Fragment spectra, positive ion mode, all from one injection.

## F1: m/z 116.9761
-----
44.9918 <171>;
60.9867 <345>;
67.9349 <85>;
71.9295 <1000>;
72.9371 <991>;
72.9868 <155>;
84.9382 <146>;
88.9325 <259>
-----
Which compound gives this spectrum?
Reads as inorganic or metal-containing ion. Estimated probability 0.80.

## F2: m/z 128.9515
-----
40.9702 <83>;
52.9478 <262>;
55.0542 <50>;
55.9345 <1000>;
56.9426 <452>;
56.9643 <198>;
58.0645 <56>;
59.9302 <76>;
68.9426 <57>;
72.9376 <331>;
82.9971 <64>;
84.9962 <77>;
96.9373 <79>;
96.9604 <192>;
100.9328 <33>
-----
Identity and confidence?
Reads as inorganic or metal-containing ion. Estimated probability 0.80.

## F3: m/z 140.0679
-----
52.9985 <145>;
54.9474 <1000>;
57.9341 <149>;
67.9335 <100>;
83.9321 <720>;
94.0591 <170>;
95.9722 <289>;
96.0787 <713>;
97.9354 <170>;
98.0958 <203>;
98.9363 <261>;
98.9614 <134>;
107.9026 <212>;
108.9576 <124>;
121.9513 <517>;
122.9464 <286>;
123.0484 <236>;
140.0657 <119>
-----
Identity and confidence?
Mass differences fit CO2 to 96.0787. Formula: undetermined. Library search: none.

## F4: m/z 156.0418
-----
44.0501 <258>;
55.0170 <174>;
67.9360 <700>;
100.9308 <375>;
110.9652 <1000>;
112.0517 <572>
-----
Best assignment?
Mass differences fit CO2 to 112.0517. Small ions: 55.0170 C3H3O+, 44.0501 C2H6N+. Formula: undetermined. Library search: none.

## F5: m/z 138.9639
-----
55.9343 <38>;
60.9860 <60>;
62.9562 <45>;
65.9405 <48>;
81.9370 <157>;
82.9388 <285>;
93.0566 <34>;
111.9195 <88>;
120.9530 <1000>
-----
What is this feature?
Reads as inorganic or metal-containing ion. Estimated probability 0.80.

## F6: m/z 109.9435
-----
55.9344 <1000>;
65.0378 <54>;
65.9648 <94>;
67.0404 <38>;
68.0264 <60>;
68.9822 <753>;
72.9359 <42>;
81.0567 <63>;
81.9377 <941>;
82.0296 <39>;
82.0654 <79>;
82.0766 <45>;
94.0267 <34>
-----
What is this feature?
Reads as inorganic or metal-containing ion. Estimated probability 0.80.

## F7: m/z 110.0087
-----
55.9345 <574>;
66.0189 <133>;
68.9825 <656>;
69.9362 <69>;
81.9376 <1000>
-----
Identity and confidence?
Reads as inorganic or metal-containing ion. Estimated probability 0.80.

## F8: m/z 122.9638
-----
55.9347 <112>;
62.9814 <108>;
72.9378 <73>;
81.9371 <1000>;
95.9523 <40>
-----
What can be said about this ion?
Reads as inorganic or metal-containing ion. Estimated probability 0.80.

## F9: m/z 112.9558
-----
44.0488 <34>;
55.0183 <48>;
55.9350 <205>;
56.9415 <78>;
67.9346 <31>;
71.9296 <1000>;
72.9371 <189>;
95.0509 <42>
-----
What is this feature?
Reads as inorganic or metal-containing ion. Estimated probability 0.80.

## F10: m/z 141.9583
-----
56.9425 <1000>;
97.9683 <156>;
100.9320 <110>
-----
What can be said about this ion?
Reads as inorganic or metal-containing ion. Estimated probability 0.80.

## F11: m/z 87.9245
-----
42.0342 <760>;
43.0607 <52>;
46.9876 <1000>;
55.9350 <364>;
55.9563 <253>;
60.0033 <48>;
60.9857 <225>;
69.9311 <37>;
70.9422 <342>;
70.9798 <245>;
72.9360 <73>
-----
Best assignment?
Reads as inorganic or metal-containing ion. Estimated probability 0.80.

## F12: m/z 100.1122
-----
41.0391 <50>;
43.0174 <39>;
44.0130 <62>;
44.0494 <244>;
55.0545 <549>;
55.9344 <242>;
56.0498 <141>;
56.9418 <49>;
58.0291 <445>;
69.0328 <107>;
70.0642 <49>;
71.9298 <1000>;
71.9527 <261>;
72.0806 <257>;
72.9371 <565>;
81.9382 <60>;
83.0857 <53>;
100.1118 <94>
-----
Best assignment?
Likely formula C6H13N ([M+H]+, ion C6H14N+). Much of the strong signal is not assigned to this ion.

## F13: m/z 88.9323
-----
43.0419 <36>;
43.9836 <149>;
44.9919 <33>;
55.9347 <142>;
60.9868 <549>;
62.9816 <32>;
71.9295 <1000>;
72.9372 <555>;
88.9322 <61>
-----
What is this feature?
Reads as inorganic or metal-containing ion. Estimated probability 0.80.

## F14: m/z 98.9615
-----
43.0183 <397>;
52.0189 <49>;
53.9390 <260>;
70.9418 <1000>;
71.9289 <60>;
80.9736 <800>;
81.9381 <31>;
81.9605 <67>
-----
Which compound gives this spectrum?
Reads as inorganic or metal-containing ion. Estimated probability 0.80.

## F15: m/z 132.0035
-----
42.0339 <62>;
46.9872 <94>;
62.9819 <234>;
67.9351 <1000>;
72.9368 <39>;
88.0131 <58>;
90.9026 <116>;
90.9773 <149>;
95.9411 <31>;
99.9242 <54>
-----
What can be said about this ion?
Reads as inorganic or metal-containing ion. Estimated probability 0.80.

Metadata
Source: Homo sapiens
MS platform: 6545 Q-TOF LC/MS
Study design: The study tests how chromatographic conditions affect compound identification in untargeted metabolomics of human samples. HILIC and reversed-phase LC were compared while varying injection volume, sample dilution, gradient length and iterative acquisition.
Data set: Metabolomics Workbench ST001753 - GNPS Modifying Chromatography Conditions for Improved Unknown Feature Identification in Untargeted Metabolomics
Tags: GNPS
